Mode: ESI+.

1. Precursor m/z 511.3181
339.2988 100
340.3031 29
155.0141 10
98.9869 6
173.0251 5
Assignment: Tentative composition C30H48KO4+. This ion alone may not settle the call. (p = 0.69). RT = 7.3 min.
Fragment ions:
- 339.2988 = C25H39+

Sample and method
Source given for the study: food metagenome
Acquired on: maXis
Material: Chocolate_syrup_thin_type
Method: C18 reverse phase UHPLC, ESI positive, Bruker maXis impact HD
Extract: ethanol-water (19:1)
Setting: solid material, frozen
Food category: food_source_plant
Study: GFOP - Food - Beverage - Data set 1
